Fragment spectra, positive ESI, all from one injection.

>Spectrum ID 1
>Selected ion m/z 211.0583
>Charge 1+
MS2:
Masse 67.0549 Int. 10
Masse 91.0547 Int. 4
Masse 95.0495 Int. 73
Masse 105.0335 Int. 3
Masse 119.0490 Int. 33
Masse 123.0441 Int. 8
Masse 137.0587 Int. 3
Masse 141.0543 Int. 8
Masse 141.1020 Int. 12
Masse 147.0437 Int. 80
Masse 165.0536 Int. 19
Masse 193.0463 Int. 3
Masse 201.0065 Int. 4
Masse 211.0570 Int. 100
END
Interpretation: Tentative composition C8H12NaO5+. Another ion of the same compound would help confirm this. Retention 323 s.
Fragment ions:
  211.0570 precursor
  141.0543 C7H9O3+ (loss of CH3NaO2)
  137.0587 C8H9O2+ (loss of H3NaO3)
  123.0441 C7H7O2+ (loss of CH5NaO3)
  119.0490 C8H7O+ (loss of H5NaO4)
  95.0495 C6H7O+
  91.0547 C7H7+
  67.0549 C5H7+

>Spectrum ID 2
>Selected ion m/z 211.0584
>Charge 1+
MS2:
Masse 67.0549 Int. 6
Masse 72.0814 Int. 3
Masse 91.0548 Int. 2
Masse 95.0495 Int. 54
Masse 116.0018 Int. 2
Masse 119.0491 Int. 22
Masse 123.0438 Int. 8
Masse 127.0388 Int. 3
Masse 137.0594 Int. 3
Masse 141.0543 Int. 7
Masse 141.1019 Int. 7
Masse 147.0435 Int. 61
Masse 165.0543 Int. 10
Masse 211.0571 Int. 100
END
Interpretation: Low-mass fragments fit 95.0495 C6H7O+, 67.0549 C5H7+. Formula candidates: C4H12N4O4P+ (68% of fragment height). Retention 324 s.

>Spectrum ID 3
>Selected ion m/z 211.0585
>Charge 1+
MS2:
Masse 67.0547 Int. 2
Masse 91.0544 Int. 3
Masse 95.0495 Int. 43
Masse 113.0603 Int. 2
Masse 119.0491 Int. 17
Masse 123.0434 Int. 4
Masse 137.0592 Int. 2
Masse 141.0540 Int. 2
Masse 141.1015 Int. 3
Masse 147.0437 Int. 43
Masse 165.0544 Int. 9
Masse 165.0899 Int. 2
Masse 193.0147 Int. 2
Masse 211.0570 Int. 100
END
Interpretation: Low-mass fragments fit 95.0495 C6H7O+, 91.0544 C7H7+, 67.0547 C5H7+. Formula candidates: C4H12N4O4P+ (60% of fragment height). Retention 327 s.

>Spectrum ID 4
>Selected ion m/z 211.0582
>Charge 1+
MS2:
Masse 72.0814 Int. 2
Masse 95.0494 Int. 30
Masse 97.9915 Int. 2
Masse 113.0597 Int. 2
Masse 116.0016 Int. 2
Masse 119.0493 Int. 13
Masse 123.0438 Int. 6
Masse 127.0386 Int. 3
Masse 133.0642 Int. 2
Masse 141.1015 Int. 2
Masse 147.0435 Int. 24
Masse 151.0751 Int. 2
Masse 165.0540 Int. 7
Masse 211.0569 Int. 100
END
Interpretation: Tentative composition C8H12NaO5+. Another ion of the same compound would help confirm this. Retention 329 s.
Fragment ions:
  211.0569 precursor
  127.0386 C6H7O3+ (loss of C2H5NaO2)
  123.0438 C7H7O2+ (loss of CH5NaO3)
  119.0493 C8H7O+ (loss of H5NaO4)
  113.0597 C6H9O2+ (loss of C2H3NaO3)
  95.0494 C6H7O+

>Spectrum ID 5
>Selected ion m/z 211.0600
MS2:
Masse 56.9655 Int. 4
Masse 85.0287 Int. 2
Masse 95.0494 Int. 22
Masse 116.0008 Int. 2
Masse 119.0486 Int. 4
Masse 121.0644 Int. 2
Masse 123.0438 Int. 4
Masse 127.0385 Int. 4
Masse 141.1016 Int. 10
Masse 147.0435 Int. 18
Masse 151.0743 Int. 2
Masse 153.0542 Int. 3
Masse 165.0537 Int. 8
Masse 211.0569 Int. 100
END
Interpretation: Precursor loses CH2O2 to 165.0537, CH2O2 + H2O to 147.0435. Low-mass fragments fit 95.0494 C6H7O+, 85.0287 C4H5O2+. Retention 330 s.

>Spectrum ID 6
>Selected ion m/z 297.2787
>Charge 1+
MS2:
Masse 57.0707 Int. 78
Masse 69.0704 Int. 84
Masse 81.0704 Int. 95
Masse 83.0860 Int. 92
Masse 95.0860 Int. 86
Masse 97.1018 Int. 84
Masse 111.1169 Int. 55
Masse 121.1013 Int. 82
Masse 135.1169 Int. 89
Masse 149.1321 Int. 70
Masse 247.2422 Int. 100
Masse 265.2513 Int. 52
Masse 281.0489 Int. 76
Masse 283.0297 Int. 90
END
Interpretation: Tentatively the lipid FA 18:1 methyl ester (C19H36O2, [M+H]+). Retention 331 s.
Fragment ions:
  265.2513 C18H33O+ (loss of CH4O)
  247.2422 C18H31+ (loss of CH6O2)
  149.1321 C11H17+
  135.1169 C10H15+
  121.1013 C9H13+
  111.1169 C8H15+
  97.1018 C7H13+
  95.0860 C7H11+
  83.0860 C6H11+
  81.0704 C6H9+
  69.0704 C5H9+
  57.0707 C4H9+

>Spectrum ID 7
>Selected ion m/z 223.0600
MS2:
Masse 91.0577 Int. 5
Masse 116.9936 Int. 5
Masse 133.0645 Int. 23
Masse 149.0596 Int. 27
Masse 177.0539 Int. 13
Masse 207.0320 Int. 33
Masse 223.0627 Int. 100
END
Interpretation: Precursor loses CH2O2 to 177.0539, C2H2O3 to 149.0596. Retention 331 s.

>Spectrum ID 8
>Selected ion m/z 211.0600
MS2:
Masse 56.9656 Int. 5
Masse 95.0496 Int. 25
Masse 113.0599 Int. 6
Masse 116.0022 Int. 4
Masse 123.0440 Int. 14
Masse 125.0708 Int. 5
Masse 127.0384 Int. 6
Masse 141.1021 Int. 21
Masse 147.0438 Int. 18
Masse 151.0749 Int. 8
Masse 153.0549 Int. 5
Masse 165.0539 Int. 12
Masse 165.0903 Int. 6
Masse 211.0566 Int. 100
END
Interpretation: Precursor loses CH2O2 to 165.0539, CH2O2 + H2O to 147.0438. Low-mass fragments fit 153.0549 C8H9O3+, 123.0440 C7H7O2+, 113.0599 C6H9O2+, 95.0496 C6H7O+. Retention 332 s.

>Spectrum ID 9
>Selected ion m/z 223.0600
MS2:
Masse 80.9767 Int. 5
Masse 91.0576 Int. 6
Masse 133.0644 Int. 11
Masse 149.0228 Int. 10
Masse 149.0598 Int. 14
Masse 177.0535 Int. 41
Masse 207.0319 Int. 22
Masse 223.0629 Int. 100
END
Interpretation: Precursor loses CH2O2 to 177.0535, C2H2O3 to 149.0598. Retention 337 s.

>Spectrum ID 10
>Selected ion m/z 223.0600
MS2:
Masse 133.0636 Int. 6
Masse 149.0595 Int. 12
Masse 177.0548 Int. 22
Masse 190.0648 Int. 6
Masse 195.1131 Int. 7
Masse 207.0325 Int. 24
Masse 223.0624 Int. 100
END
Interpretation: Precursor loses CH2O2 to 177.0548, C2H2O3 to 149.0595. Retention 340 s.

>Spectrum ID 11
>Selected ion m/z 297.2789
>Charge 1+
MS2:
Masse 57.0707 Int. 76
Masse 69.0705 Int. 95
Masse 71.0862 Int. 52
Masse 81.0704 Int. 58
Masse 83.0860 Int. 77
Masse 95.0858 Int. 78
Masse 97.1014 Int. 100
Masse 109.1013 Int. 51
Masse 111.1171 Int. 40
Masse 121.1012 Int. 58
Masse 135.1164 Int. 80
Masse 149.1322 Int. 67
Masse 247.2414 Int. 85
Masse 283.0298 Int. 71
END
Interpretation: Tentatively the lipid FA 18:1 methyl ester (C19H36O2, [M+H]+). Retention 344 s.
Fragment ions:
  247.2414 C18H31+ (loss of CH6O2)
  149.1322 C11H17+
  135.1164 C10H15+
  121.1012 C9H13+
  111.1171 C8H15+
  109.1013 C8H13+
  97.1014 C7H13+
  95.0858 C7H11+
  83.0860 C6H11+
  81.0704 C6H9+
  71.0862 C5H11+
  69.0705 C5H9+
  57.0707 C4H9+

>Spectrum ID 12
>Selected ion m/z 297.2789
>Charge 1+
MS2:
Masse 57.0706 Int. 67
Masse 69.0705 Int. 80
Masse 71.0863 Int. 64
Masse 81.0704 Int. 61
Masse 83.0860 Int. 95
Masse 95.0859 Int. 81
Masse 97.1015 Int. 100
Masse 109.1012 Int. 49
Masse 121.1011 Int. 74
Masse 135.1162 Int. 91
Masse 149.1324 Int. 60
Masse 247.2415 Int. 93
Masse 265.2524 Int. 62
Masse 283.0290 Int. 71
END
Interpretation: Tentatively the lipid FA 18:1 methyl ester (C19H36O2, [M+H]+). Retention 347 s.
Fragment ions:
  265.2524 C18H33O+ (loss of CH4O)
  247.2415 C18H31+ (loss of CH6O2)
  149.1324 C11H17+
  135.1162 C10H15+
  121.1011 C9H13+
  109.1012 C8H13+
  97.1015 C7H13+
  95.0859 C7H11+
  83.0860 C6H11+
  81.0704 C6H9+
  71.0863 C5H11+
  69.0705 C5H9+
  57.0706 C4H9+

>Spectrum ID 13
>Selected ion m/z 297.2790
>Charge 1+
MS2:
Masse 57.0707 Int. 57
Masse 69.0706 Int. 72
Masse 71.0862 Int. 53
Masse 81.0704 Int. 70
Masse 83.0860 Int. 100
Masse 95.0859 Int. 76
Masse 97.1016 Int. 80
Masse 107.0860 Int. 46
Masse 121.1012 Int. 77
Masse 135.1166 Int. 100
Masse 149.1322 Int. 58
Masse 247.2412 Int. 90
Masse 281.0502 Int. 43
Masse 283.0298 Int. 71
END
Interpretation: Tentatively the lipid FA 18:1 methyl ester (C19H36O2, [M+H]+). Retention 367 s.
Fragment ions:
  247.2412 C18H31+ (loss of CH6O2)
  149.1322 C11H17+
  135.1166 C10H15+
  121.1012 C9H13+
  107.0860 C8H11+
  97.1016 C7H13+
  95.0859 C7H11+
  83.0860 C6H11+
  81.0704 C6H9+
  71.0862 C5H11+
  69.0706 C5H9+
  57.0707 C4H9+

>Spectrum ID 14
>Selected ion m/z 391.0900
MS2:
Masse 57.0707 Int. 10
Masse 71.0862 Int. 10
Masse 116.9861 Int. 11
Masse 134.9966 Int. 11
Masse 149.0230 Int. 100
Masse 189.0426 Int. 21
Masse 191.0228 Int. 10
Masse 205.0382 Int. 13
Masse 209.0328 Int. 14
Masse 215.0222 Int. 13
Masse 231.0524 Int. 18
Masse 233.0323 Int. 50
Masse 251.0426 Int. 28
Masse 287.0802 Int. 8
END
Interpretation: Reads as calcium adduct ion (CaC14H23O10+). Retention 376 s.

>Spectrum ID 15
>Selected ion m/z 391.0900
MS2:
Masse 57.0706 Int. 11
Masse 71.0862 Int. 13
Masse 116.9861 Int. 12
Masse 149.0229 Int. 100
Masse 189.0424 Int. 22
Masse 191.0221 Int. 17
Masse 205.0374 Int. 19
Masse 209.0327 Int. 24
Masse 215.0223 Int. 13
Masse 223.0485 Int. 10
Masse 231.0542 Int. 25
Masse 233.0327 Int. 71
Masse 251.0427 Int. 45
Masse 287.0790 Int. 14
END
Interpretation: Reads as calcium adduct ion (CaC14H23O10+). Retention 378 s.

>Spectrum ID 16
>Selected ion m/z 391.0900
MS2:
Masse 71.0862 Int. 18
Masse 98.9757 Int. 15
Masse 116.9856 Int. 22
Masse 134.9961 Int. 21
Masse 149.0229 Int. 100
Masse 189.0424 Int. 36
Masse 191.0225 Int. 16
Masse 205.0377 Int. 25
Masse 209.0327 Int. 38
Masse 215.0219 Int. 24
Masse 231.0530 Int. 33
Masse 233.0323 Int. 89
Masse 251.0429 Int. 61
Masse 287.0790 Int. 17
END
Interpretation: Reads as calcium adduct ion (CaC14H23O10+). Retention 379 s.

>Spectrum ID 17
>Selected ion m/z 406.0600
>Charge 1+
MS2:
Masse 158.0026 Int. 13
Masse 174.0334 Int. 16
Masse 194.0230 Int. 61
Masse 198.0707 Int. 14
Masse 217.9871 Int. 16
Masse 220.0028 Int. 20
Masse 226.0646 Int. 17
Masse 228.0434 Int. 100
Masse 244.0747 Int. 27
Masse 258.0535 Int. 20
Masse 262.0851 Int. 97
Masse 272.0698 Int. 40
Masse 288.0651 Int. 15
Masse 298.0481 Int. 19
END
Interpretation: Formula candidates: C18H16NO8S+ (100% of fragment height). If C18H16NO8S+: peaks explained: 262.0851 C17H12NO2+, 244.0747 C17H10NO+. Retention 380 s.

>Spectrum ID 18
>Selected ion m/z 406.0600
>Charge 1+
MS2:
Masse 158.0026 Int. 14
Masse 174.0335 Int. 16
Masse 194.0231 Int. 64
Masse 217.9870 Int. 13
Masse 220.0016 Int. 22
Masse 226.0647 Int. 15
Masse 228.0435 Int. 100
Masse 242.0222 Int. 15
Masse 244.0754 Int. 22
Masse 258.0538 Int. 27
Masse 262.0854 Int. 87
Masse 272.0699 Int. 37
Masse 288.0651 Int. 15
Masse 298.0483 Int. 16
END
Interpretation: Formula candidates: C18H16NO8S+ (100% of fragment height). If C18H16NO8S+: peaks explained: 262.0854 C17H12NO2+, 244.0754 C17H10NO+. Retention 382 s.

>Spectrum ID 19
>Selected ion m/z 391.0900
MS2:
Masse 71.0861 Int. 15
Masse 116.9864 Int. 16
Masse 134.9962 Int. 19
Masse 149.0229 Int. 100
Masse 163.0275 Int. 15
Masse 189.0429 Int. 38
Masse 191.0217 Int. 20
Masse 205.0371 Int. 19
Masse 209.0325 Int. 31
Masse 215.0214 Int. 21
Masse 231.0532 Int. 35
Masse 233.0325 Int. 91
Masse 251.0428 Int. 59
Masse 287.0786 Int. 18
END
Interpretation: Reads as calcium adduct ion (CaC14H23O10+). Retention 382 s.

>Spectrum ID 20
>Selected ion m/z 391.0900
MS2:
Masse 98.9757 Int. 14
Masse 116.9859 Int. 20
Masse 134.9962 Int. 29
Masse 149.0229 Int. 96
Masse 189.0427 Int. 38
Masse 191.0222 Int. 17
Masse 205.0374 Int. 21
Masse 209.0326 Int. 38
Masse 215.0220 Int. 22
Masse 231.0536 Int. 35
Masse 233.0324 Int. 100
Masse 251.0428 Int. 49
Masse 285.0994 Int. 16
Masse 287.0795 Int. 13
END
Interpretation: Reads as calcium adduct ion (CaC14H23O10+). Retention 383 s.

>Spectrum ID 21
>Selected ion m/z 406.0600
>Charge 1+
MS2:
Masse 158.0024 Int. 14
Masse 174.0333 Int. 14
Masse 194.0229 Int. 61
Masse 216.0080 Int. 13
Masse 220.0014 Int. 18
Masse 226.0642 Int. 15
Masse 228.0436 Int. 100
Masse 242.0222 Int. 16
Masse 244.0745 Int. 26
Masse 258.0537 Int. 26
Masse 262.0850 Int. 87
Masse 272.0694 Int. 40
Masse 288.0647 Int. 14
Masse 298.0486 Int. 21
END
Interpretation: Formula candidates: C18H16NO8S+ (100% of fragment height). If C18H16NO8S+: assigned ions: 262.0850 C17H12NO2+, 244.0745 C17H10NO+. Retention 383 s.

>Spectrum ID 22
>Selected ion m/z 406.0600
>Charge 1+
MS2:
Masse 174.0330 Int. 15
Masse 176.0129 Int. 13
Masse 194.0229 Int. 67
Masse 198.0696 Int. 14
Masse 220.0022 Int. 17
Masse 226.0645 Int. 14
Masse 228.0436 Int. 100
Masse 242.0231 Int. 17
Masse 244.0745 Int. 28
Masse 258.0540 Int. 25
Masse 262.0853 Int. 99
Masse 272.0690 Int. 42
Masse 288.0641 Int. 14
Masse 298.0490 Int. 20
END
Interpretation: Formula candidates: C18H16NO8S+ (100% of fragment height). If C18H16NO8S+: assigned ions: 262.0853 C17H12NO2+, 244.0745 C17H10NO+. Retention 384 s.

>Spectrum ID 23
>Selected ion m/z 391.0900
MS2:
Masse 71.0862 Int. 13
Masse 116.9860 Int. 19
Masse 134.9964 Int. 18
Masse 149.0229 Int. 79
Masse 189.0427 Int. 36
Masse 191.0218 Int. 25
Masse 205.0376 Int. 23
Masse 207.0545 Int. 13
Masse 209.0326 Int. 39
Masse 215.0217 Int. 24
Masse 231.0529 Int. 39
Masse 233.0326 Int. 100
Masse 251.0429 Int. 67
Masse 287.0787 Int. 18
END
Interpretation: Reads as calcium adduct ion (CaC14H23O10+). Retention 385 s.

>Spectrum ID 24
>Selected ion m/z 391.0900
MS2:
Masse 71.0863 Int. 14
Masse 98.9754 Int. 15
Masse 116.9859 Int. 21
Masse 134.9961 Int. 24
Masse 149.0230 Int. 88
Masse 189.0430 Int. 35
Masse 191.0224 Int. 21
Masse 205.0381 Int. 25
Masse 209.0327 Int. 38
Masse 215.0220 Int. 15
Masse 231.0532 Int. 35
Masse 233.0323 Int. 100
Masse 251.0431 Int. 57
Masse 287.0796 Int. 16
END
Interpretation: Reads as calcium adduct ion (CaC14H23O10+). Retention 386 s.

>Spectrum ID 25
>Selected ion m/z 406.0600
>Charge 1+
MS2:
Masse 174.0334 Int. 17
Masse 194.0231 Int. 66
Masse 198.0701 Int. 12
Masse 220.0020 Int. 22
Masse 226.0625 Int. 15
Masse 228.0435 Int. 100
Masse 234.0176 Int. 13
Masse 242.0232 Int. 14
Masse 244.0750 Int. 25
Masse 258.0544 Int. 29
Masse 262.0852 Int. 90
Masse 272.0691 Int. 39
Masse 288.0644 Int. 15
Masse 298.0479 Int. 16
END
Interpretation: Formula candidates: C18H16NO8S+ (100% of fragment height). If C18H16NO8S+: fragments: 262.0852 C17H12NO2+, 244.0750 C17H10NO+. Retention 386 s.

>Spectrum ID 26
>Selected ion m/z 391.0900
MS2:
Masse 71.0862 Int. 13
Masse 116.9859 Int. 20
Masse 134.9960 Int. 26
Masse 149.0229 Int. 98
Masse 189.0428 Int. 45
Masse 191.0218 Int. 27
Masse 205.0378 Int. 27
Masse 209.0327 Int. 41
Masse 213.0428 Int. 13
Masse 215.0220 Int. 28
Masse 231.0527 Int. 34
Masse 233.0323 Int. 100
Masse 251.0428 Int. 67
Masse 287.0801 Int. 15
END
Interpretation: Reads as calcium adduct ion (CaC14H23O10+). Retention 387 s.

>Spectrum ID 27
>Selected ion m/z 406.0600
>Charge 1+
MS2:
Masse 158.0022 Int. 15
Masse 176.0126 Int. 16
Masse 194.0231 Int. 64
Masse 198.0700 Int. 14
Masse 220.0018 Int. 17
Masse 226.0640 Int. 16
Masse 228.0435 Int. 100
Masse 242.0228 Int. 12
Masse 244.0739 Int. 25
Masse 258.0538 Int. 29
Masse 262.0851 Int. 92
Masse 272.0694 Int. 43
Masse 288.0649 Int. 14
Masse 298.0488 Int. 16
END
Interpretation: Formula candidates: C18H16NO8S+ (100% of fragment height). If C18H16NO8S+: fragment formulas: 262.0851 C17H12NO2+, 244.0739 C17H10NO+. Retention 389 s.

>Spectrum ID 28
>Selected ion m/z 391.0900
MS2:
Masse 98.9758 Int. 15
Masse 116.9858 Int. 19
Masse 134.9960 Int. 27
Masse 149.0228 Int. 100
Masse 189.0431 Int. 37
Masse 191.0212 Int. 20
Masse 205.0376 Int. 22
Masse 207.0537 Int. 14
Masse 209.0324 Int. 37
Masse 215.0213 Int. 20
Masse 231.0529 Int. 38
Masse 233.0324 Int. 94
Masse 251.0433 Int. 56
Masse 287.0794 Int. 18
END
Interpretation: Reads as calcium adduct ion (CaC14H23O10+). Retention 389 s.

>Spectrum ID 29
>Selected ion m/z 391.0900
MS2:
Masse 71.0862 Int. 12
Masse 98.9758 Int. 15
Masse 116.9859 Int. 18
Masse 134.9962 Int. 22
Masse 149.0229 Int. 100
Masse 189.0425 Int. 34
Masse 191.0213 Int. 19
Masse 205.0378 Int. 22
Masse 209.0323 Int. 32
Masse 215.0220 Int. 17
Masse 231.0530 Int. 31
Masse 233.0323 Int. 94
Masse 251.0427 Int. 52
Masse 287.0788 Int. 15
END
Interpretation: Reads as calcium adduct ion (CaC14H23O10+). Retention 390 s.

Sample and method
Organism: Streptomyces coelicolor
Instrument: Diones UltiMate 3000
Preparation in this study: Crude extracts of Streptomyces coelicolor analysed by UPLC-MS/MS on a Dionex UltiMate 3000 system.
Data set: Streptomyces data August 2019
Keywords: Streptomyces
